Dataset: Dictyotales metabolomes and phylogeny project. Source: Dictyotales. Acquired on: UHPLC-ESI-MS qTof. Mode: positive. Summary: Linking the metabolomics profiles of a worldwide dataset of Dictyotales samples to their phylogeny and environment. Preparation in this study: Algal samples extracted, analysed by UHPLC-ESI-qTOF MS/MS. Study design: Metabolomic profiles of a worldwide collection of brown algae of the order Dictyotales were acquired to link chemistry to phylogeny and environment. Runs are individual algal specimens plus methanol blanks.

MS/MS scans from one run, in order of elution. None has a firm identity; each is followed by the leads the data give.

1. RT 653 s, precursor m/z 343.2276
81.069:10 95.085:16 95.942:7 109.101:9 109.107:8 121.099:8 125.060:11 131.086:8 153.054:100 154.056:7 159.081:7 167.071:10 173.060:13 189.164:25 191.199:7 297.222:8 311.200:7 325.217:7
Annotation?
Ion formula probably C22H31O3+.
Assigned peaks: 325.217 C22H29O2+ (loss of H2O); 311.200 C21H27O2+ (loss of CH4O); 297.222 C21H29O+ (loss of CH2O2); 189.164 C14H21+; 173.060 C11H9O2+; 167.071 C9H11O3+; 159.081 C11H11O+; 153.054 C8H9O3+; 131.086 C10H11+; 125.060 C7H9O2+; 109.101 C8H13+; 95.085 C7H11+; 81.069 C6H9+

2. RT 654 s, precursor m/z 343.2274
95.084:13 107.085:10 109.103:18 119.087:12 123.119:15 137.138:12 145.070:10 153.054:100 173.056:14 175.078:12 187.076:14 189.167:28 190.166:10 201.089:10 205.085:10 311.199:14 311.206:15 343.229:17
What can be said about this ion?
Ion formula probably C22H31O3+.

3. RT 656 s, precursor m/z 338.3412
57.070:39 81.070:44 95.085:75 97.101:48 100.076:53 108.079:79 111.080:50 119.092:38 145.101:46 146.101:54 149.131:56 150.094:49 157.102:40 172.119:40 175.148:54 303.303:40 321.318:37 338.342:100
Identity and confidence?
Ion formula C22H44NO+; adduct and structure open. This scan alone may not settle the call.

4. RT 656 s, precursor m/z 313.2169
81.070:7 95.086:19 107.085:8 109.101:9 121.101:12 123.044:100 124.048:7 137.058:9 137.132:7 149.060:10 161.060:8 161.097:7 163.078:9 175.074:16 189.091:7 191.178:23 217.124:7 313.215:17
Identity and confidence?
Low-mass fragments fit 137.132 C10H17+, 123.044 C7H7O2+, 121.101 C9H13+, 109.101 C8H13+, 107.085 C8H11+, 95.086 C7H11+, 81.070 C6H9+. Ranked ion formulas (unconfirmed): C21H29O2+, score 0.10. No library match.

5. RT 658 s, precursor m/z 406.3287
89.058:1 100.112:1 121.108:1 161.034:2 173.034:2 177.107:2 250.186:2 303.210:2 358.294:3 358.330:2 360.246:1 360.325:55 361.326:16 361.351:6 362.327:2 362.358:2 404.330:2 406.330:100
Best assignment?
Ion formula C25H44NO3+; adduct and structure open. This scan alone may not settle the call.
Ranked candidates for C25H43NO3 [M+H]+: 0.09 Minaxolone, CCOC1CC2(C)C(CCC3C4CCC(C(C)=O)C4(C)CC(N(C)C)C32)CC1O; 0.09 2-amino-3-(4-hexadecoxyphenyl)propanoic acid, CCCCCCCCCCCCCCCCOc1ccc(CC(N)C(=O)O)cc1; 0.03 2-(hexadecylamino)-3-(4-hydroxyphenyl)propanoic acid, CCCCCCCCCCCCCCCCNC(Cc1ccc(O)cc1)C(=O)O; 0.79 none of these
Assigned peaks: 406.330 C25H44NO3+ (precursor); 360.325 C24H42NO+ (loss of CH2O2)

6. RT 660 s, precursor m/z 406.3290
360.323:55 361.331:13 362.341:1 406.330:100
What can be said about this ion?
Ion formula C25H44NO3+; adduct and structure open. This scan alone may not settle the call.

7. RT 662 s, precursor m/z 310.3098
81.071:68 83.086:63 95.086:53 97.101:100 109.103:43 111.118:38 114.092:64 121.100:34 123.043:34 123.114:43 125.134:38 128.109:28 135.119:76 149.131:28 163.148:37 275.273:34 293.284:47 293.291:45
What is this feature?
Neutral losses: NH3 to 293.284, H2O + NH3 to 275.273. Low-mass fragments fit 114.092 C6H12NO+, 111.118 C8H15+, 97.101 C7H13+, 95.086 C7H11+, 83.086 C6H11+, 81.071 C6H9+. No formula scored well. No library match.

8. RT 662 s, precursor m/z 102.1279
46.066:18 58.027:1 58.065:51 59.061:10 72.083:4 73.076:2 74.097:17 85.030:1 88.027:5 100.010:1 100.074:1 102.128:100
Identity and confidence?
Likely Triethylamine, CCN(CC)CC (C6H15N, [M+H]+).
Ranked candidates for C6H15N [M+H]+: 0.82 Triethylamine, CCN(CC)CC; 0.18 none of these
Assigned peaks: 102.128 C6H16N+ (precursor); 74.097 C4H12N+ (loss of C2H4); 58.065 C3H8N+ (loss of C3H8); 46.066 C2H8N+ (loss of C4H8)

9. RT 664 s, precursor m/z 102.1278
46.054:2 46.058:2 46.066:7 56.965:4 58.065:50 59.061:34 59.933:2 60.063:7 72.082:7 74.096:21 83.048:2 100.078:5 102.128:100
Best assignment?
Tentatively Triethylamine, CCN(CC)CC (C6H15N, [M+H]+). Likely class: Organonitrogen compounds. This scan alone may not settle the call.
Ranked candidates for C6H15N [M+H]+: 0.61 Triethylamine, CCN(CC)CC; 0.39 none of these
Assigned peaks: 102.128 C6H16N+ (precursor); 74.096 C4H12N+ (loss of C2H4); 72.082 C4H10N+ (loss of C2H6); 58.065 C3H8N+ (loss of C3H8)

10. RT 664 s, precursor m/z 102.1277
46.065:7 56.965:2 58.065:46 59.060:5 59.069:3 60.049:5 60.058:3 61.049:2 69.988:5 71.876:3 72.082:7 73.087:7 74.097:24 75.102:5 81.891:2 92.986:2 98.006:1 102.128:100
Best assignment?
Tentatively Triethylamine, CCN(CC)CC (C6H15N, [M+H]+). This scan alone may not settle the call.
Ranked candidates for C6H15N [M+H]+: 0.61 Triethylamine, CCN(CC)CC; 0.39 none of these
Assigned peaks: 102.128 C6H16N+ (precursor); 74.097 C4H12N+ (loss of C2H4); 58.065 C3H8N+ (loss of C3H8); 46.065 C2H8N+ (loss of C4H8)

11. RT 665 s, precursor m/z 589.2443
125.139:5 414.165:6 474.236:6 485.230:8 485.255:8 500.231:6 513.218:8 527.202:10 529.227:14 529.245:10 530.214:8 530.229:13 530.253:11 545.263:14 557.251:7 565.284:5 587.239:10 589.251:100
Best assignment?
Neutral losses: C2H4O2 to 529.227. No formula scored well. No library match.

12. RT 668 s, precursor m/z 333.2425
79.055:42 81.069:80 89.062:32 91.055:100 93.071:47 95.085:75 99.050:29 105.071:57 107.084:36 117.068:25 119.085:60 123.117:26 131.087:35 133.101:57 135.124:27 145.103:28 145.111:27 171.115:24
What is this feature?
Low-mass fragments fit 133.101 C10H13+, 123.117 C9H15+, 119.085 C9H11+, 95.085 C7H11+, 81.069 C6H9+, 79.055 C6H7+. No formula scored well. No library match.

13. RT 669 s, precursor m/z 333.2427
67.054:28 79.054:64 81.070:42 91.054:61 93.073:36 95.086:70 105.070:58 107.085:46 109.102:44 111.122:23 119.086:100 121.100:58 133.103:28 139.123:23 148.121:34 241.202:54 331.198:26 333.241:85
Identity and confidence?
Ion formula C21H33O3+; adduct and structure open.

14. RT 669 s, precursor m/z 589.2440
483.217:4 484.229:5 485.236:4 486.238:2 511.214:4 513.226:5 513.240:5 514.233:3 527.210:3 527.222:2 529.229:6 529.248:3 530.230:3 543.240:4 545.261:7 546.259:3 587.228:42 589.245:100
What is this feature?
Ion formula probably C35H33N4O5+.

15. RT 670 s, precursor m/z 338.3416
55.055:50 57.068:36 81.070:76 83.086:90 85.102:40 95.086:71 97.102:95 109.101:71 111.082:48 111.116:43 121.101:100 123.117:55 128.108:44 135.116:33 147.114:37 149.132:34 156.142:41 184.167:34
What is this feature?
Low-mass fragments fit 135.116 C10H15+, 123.117 C9H15+, 121.101 C9H13+, 109.101 C8H13+, 97.102 C7H13+, 95.086 C7H11+, 85.102 C6H13+, 83.086 C6H11+, 81.070 C6H9+, 55.055 C4H7+. Ranked ion formulas (unconfirmed): C22H44NO+, score 0.41. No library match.

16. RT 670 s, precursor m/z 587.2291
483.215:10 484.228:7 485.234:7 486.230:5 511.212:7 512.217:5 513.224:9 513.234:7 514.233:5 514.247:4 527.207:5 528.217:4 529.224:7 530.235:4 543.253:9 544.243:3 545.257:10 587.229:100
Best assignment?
Ion formula probably C25H40NaO14+. This scan alone may not settle the call.

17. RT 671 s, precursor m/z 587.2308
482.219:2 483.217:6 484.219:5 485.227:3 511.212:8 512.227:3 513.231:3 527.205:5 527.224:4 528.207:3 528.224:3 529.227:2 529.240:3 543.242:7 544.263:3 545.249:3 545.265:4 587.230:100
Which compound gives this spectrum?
Ion formula probably C25H40NaO14+. This scan alone may not settle the call.

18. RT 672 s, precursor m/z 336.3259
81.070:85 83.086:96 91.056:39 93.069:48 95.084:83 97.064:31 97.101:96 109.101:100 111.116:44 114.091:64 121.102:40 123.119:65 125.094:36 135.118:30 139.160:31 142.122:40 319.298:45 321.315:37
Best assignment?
Tentatively the lipid FA 22:2 amide (C22H41NO, [M+H]+).
Assigned peaks: 319.298 C22H39O+ (loss of NH3); 142.122 C8H16NO+; 135.118 C10H15+; 121.102 C9H13+; 114.091 C6H12NO+; 111.116 C8H15+; 109.101 C8H13+; 97.101 C7H13+; 97.064 C6H9O+; 93.069 C7H9+; 83.086 C6H11+; 81.070 C6H9+

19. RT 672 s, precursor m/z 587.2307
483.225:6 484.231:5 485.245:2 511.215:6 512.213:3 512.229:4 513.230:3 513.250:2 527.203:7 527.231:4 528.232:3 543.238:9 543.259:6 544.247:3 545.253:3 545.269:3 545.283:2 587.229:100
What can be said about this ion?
Ion formula probably C25H40NaO14+. This scan alone may not settle the call.

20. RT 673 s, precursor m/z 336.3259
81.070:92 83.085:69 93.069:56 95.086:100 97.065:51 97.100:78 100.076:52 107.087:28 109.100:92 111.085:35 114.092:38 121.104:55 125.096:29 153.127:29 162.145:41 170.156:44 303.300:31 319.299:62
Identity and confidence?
Tentatively the lipid FA 22:2 amide (C22H41NO, [M+H]+).
Assigned peaks: 319.299 C22H39O+ (loss of NH3); 153.127 C10H17O+; 125.096 C8H13O+; 114.092 C6H12NO+; 109.100 C8H13+; 100.076 C5H10NO+; 97.065 C6H9O+; 95.086 C7H11+; 93.069 C7H9+; 83.085 C6H11+; 81.070 C6H9+

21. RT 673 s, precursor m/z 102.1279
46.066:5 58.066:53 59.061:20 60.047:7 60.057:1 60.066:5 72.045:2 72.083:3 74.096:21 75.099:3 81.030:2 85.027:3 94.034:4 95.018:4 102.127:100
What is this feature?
Tentatively Triethylamine, CCN(CC)CC (C6H15N, [M+H]+). Likely class: Organonitrogen compounds. This scan alone may not settle the call.
Ranked candidates for C6H15N [M+H]+: 0.59 Triethylamine, CCN(CC)CC; 0.41 none of these
Assigned peaks: 102.127 C6H16N+ (precursor); 74.096 C4H12N+ (loss of C2H4); 58.066 C3H8N+ (loss of C3H8); 46.066 C2H8N+ (loss of C4H8)

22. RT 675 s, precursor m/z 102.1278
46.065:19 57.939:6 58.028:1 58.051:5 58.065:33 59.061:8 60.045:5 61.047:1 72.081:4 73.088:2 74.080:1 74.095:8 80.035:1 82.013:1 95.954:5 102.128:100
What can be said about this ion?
Tentatively Triethylamine, CCN(CC)CC (C6H15N, [M+H]+). This scan alone may not settle the call.
Ranked candidates for C6H15N [M+H]+: 0.57 Triethylamine, CCN(CC)CC; 0.43 none of these
Assigned peaks: 102.128 C6H16N+ (precursor); 74.095 C4H12N+ (loss of C2H4); 72.081 C4H10N+ (loss of C2H6); 58.065 C3H8N+ (loss of C3H8); 46.065 C2H8N+ (loss of C4H8)

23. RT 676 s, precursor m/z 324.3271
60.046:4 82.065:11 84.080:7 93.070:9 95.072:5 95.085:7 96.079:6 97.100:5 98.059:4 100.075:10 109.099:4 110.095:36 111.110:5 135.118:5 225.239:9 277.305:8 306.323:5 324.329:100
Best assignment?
Low-mass fragments fit 95.085 C7H11+, 93.070 C7H9+, 84.080 C5H10N+, 82.065 C5H8N+. Often a marker: 84.080 (lysine or pipecolate immonium); isomers are possible. No formula scored well. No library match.

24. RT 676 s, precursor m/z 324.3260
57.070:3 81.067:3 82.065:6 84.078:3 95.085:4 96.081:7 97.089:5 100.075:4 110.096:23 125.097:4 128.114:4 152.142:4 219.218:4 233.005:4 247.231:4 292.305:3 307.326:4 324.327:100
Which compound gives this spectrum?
Ion formula probably C21H42NO+.
Ranked candidates for C21H41NO [M+H]+: 0.20 N-methoxy-3,7,11,15-tetramethylhexadec-2-en-1-imine, CON=CC=C(C)CCCC(C)CCCC(C)CCCC(C)C; 0.80 none of these
Assigned peaks: 324.327 C21H42NO+ (precursor); 152.142 C10H18N+; 125.097 C8H13O+; 110.096 C7H12N+; 100.075 C5H10NO+; 96.081 C6H10N+; 95.085 C7H11+; 82.065 C5H8N+; 57.070 C4H9+

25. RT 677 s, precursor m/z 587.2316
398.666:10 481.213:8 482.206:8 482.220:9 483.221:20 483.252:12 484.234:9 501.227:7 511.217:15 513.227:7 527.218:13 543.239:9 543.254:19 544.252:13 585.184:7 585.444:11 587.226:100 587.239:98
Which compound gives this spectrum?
Ion formula probably C25H40NaO14+. This scan alone may not settle the call.
